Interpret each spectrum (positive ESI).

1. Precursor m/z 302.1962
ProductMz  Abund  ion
62.060  7  C2H8NO+
81.070  6  C6H9+
84.081  3
84.960  5
86.097  4
101.024  1
102.092  100  C5H12NO+
103.095  7
123.117  26  C9H15+ (C6H13NO5 lost)
124.121  3
128.107  4  C7H14NO+ (C8H14O4 lost)
159.065  1
181.980  2
184.170  1
199.991  2
237.909  1
256.883  4
302.197  55  C15H28NO5+ (precursor)
Assignment: Tentatively CC1(C)CC(OC(=O)CCC(=O)O)CC(C)(C)N1CCO (C15H27NO5, [M+H]+). Confidence 0.65. RT = 0.7 min.
Candidates for C15H27NO5 [M+H]+, with the chance of each: CC1(C)CC(OC(=O)CCC(=O)O)CC(C)(C)N1CCO 0.65; CC1(C)CC(O)CC(C)(C)N1CCOC(=O)CCC(=O)O 0.05; CCON1C(C)(C)CC(OC(=O)CCC(=O)O)CC1(C)C 0.04; CC(O)N1C(C)(C)CC(OC(=O)CCC(=O)O)CC1(C)C 0.03; something else 0.23

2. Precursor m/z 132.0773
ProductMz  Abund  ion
56.965  2
69.070  3
72.937  8
74.024  4
79.018  4
86.097  89
87.055  4
87.100  6
88.004  9
88.024  4
88.039  2
89.002  4
90.055  100  C3H8NO2+ (CH2N2 lost)
90.948  3
91.058  3
97.010  6
97.029  1
98.007  2
113.964  5
114.067  2
115.051  2
115.964  2
132.077  58  C4H10N3O2+ (precursor)
Assignment: [M+H]+ of C4H9N3O2, probably Creatine, CN(CC(=O)O)C(=N)N. Confidence 0.90. RT = 0.7 min.
Candidates for C4H9N3O2 [M+H]+, with the chance of each: Creatine, CN(CC(=O)O)C(=N)N 0.90; something else 0.10

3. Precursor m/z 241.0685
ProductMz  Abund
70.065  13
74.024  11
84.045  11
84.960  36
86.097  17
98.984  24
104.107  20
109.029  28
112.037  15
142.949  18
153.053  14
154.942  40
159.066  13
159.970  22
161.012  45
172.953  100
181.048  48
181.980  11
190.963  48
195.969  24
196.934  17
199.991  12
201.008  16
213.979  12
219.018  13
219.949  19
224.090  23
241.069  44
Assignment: Mass differences fit C2H4O2 to 181.048. Small ions: 159.066 C7H11O4+, 84.045 C4H6NO+, 74.024 C2H4NO2+, 70.065 C4H8N+. RT = 0.7 min

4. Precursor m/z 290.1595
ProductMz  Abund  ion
56.965  3
60.081  20  C3H10N+
72.081  3
83.049  3
85.029  81  C4H5O2+
86.032  4
86.097  3
98.984  6
101.060  13  C5H9O2+ (C8H15NO4 lost)
111.044  41  C6H7O2+ (C7H17NO4 lost)
120.081  41  C8H10N+ (C5H14O6 lost)
121.084  3
129.055  24  C6H9O3+ (C7H15NO3 lost)
136.062  3
144.102  5  C7H14NO2+ (C6H10O4 lost)
147.066  12  C6H11O4+ (C7H13NO2 lost)
159.028  100
160.031  4
166.087  32
169.986  7
213.076  22  C10H13O5+ (C3H11NO lost)
214.080  3
222.044  19
231.087  15  C10H15O6+ (C3H9N lost)
240.055  11
250.039  10
268.891  9
290.160  79  C13H24NO6+ (precursor)
Assignment: A weak lead: CAR 6:1;O2, C13H23NO6, [M+H]+. Confidence 0.53. RT = 0.6 min

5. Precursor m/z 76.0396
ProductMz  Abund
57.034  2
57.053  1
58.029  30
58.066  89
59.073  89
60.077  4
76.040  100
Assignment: Ion formula C2H6NO2+; adduct and structure open. Some main peaks are unassigned, so the spectrum may be mixed. RT = 0.5 min

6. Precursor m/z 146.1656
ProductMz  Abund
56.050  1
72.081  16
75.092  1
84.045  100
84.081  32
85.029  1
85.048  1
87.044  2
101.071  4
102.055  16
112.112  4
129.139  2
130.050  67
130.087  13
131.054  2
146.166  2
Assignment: Ion formula C7H20N3+; adduct and structure open. Some main peaks are unassigned, so the spectrum may be mixed. RT = 0.5 min

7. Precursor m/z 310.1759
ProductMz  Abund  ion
70.066  93  C4H8N+
71.069  5
84.045  6  C4H6NO+
97.029  2
98.060  20  C5H8NO+
99.064  2
116.071  23  C5H10NO2+ (C10H14N2O2 lost)
117.074  2
120.081  1
121.029  2
123.044  3
126.022  2
126.055  29  C6H8NO2+ (C9H16N2O2 lost)
130.050  3
136.076  17  C8H10NO+ (C7H14N2O3 lost)
142.949  2
147.045  2
164.930  3
165.055  16  C9H9O3+ (C6H15N3O lost)
166.058  2
167.118  6  C9H15N2O+ (C6H9NO3 lost)
182.082  14  C9H12NO3+ (C6H12N2O lost)
195.114  15  C10H15N2O2+ (C5H9NO2 lost)
202.087  1
213.124  100  C10H17N2O3+ (C5H7NO lost)
214.128  10
268.892  3
310.177  38  C15H24N3O4+ (precursor)
Assignment: [M+H]+ of C15H23N3O4; probably Pro-Pro-Pro, O=C(O)C1CCCN1C(=O)C1CCCN1C(=O)C1CCCN1 or a near isomer. Likely class: Polypeptides. Confidence 0.77. RT = 0.5 min.
Candidates for C15H23N3O4 [M+H]+, with the chance of each: Pro-Pro-Pro, O=C(O)C1CCCN1C(=O)C1CCCN1C(=O)C1CCCN1 0.77; something else 0.23

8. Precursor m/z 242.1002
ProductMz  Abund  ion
70.065  1  C4H8N+ (C5H9NaO5 lost)
84.081  1  C5H10N+ (C4H7NaO5 lost)
86.097  1  C5H12N+ (C4H5NaO5 lost)
98.984  2
104.107  2  C5H14NO+ (C4H3NaO4 lost)
109.029  2  C6H5O2+ (C3H12NNaO3 lost)
112.037  11  C3H7NNaO2+ (C6H10O3 lost)
112.051  5
127.040  1  C6H7O3+ (C3H10NNaO2 lost)
127.051  2
153.053  10  C6H10NaO3+ (C3H7NO2 lost)
154.056  1
154.942  1
171.063  1  C6H12NaO4+ (C3H5NO lost)
172.953  2
190.964  1
194.080  1  C8H13NNaO3+ (CH4O2 lost)
195.969  1
196.934  1
219.949  1
224.090  10  C9H15NNaO4+ (H2O lost)
225.093  1
242.100  100  C9H17NNaO5+ (precursor)
Assignment: [M+Na]+ of C9H17NO5, probably pantothenic acid, CC(C)(CO)C(O)C(=O)NCCC(=O)O. This ion alone may not settle the call. Confidence 0.81. RT = 0.6 min

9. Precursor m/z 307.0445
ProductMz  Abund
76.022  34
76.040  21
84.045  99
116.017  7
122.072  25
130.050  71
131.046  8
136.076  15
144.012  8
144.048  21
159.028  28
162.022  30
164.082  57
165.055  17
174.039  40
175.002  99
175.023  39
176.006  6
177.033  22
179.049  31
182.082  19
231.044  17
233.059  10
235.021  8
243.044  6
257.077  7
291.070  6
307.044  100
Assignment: Tentative formulas, best first: C8H12N4O7P+, score 0.20. Mass differences fit C5H8O4 to 175.002. Small ions: 130.050 C5H8NO3+, 122.072 C6H8N3+, 84.045 C4H6NO+, 76.040 C2H6NO2+. RT = 0.4 min

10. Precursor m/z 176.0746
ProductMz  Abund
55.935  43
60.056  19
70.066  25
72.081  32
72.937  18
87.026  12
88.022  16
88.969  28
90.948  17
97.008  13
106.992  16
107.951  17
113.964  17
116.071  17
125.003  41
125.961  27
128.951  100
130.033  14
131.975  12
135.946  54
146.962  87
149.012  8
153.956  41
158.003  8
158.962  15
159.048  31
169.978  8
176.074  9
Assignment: Best ion formula, uncertain: C7H14NO2S+. The call may need more than this one scan. Some main peaks are unassigned, so the spectrum may be mixed. RT = 0.8 min

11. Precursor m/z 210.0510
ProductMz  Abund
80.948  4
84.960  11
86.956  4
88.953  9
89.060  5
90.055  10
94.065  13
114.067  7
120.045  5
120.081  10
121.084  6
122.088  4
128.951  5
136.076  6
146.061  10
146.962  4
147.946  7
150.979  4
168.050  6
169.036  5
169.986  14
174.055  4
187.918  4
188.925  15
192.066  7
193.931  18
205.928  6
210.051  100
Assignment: Small ions: 114.067 C4H8N3O+, 90.055 C3H8NO2+, 89.060 C4H9O2+. RT = 0.5 min

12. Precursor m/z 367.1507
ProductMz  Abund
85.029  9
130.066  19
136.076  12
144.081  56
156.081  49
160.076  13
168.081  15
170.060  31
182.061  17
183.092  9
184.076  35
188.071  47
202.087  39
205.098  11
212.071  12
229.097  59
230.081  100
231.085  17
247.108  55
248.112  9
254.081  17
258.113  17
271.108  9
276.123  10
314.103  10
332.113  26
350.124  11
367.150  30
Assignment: Tentative formulas, best first: C17H23N2O7+, score 0.93. The first would be C17H22N2O7 as [M+H]+. Assuming C17H23N2O7+: fragment formulas: 350.124 C17H20NO7+, 332.113 C17H18NO6+, 314.103 C17H16NO5+, 276.123 C15H18NO4+, 271.108 C15H15N2O3+, 258.113 C15H16NO3+, 254.081 C15H12NO3+, 247.108 C13H15N2O3+, 230.081 C13H12NO3+, 229.097 C13H13N2O2+, 205.098 C11H13N2O2+, 202.087 C12H12NO2+, 188.071 C11H10NO2+, 184.076 C12H10NO+, 183.092 C12H11N2+, 182.061 C12H8NO+, 170.060 C11H8NO+, 168.081 C12H10N+, 160.076 C10H10NO+, 156.081 C11H10N+, 144.081 C10H10N+, 136.076 C8H10NO+, 130.066 C9H8N+, 85.029 C4H5O2+. Mass differences fit NH3 to 350.124, H2O + NH3 to 332.113, C6H10O5 to 205.098. RT = 0.5 min

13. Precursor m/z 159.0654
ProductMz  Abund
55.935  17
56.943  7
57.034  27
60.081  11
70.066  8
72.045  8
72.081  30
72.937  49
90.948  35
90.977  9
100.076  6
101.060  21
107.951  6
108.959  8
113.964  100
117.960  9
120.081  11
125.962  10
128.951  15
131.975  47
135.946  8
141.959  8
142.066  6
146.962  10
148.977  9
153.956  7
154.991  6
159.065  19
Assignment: Small ions: 120.081 C8H10N+, 101.060 C5H9O2+, 57.034 C3H5O+. RT = 0.5 min

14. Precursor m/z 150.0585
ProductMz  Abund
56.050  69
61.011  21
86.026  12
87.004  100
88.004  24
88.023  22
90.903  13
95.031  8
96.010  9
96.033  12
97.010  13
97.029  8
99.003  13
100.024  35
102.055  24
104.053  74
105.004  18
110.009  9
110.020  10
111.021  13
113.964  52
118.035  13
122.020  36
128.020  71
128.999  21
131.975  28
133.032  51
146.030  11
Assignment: Ion formula C5H12NO2S+; adduct and structure open. Some main peaks are unassigned, so the spectrum may be mixed. RT = 0.7 min

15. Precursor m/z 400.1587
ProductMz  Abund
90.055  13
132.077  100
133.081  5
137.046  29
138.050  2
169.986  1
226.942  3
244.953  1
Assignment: Small ions: 137.046 C5H5N4O+, 90.055 C3H8NO2+. RT = 0.4 min

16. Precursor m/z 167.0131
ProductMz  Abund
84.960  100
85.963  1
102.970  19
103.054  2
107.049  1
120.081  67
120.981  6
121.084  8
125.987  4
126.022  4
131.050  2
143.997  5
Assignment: Likely calcium adduct ion: CaC5H7N2O2+. Confidence 0.86. RT = 0.7 min

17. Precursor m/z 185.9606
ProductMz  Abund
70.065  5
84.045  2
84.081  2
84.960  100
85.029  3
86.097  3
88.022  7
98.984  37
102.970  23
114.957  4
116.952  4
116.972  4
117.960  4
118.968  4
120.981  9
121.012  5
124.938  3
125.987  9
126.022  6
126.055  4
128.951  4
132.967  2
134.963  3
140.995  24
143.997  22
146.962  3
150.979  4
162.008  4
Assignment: Likely calcium adduct ion: CaC6H3O3Na+. Confidence 0.53. RT = 0.5 min

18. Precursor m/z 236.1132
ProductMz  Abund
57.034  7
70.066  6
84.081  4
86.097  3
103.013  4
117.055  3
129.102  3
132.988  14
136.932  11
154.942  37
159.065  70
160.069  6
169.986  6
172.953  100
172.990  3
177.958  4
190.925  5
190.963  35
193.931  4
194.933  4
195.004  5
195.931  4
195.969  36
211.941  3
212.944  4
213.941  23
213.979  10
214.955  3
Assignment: Ion formula C9H18NO6+; adduct and structure open. Some main peaks are unassigned, so the spectrum may be mixed. RT = 0.5 min

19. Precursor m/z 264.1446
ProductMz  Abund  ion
70.066  5
72.045  4
86.097  4
90.055  63
114.038  4
116.035  8
120.081  5
122.072  65
124.076  5
132.077  4
134.019  8
144.048  16
154.942  13
169.061  5
172.953  31
174.149  5  C9H20NO2+ (C2H2O4 lost)
176.016  5
184.098  16  C9H14NO3+ (C2H8O3 lost)
190.964  9
195.969  13
199.991  4
202.108  27  C9H16NO4+ (C2H6O2 lost)
213.979  4
215.049  4
220.118  100  C9H18NO5+ (C2H4O lost)
221.122  5
238.017  4
246.072  4
Assignment: Best ion formula, uncertain: C11H22NO6+. The call may need more than this one scan. Confidence 0.59. RT = 0.6 min

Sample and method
Species: Mus musculus
Mass spectrometer: Q Exactive
Study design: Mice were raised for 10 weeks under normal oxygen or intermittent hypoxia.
Material: pulmonary artery
Dataset: 2017 Mouse intermittent hypoxia (IH) - Aorta & pulmonary artery
Repository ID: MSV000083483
